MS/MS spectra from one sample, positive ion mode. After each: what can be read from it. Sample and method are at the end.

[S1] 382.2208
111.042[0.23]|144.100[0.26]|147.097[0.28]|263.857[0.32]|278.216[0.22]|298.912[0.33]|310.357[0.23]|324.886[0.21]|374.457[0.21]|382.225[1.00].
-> Best ion formula, uncertain: C20H32NO6+. This scan alone may not settle the call. Some main peaks are unassigned, so the spectrum may be mixed. Elutes at 4.1 min.

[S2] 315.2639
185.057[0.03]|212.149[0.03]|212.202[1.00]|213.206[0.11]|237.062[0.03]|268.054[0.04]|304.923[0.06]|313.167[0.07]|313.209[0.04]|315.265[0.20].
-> Composition C17H35N2O3+; not identified further. This scan alone may not settle the call. Elutes at 4.0 min.
Possible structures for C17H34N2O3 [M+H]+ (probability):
- 47% 2-[3-(decanoylamino)propyl-dimethylazaniumyl]acetate, CCCCCCCCCC(=O)NCCC[N+](C)(C)CC(=O)[O-]
- 53% other

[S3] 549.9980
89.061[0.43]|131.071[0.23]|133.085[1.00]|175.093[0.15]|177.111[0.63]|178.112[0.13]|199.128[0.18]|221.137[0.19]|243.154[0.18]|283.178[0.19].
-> Fragments with one fitting formula: 89.061 C4H9O2+. Elutes at 3.9 min.

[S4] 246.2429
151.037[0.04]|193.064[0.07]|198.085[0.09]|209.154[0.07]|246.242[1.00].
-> Best ion formula, uncertain: C14H32NO2+. Elutes at 4.0 min.

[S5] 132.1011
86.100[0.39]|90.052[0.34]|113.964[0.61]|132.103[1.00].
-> Composition C6H14NO2+; not identified further. This scan alone may not settle the call. Elutes at 4.0 min.

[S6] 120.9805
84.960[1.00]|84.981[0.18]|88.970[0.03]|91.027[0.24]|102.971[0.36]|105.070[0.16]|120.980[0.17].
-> Probably not a sample metabolite as such: calcium adduct ion, CaCH5O4+. This scan alone may not settle the call. Elutes at 4.2 min.

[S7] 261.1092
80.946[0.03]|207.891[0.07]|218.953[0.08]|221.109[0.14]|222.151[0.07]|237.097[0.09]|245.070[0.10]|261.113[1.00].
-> Best ion formula, uncertain: C13H18NaO4+. This scan alone may not settle the call. Elutes at 4.1 min.

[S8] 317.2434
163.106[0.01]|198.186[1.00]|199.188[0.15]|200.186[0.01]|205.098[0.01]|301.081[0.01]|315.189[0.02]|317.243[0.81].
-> Best ion formula, uncertain: C16H33N2O4+. This scan alone may not settle the call. Elutes at 3.9 min.

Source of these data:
Source: Homo sapiens
MS platform: maXis
Preparation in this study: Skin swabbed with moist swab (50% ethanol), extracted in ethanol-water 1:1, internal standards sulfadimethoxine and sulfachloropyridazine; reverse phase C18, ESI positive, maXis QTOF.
Extract: ethanol-water 1:1
Material: facial skin swab
Clinical group: healthy
Method: C18 reverse phase, ESI positive, maXis
Study: Shiseido skin samples
Keywords: skin, beauty products
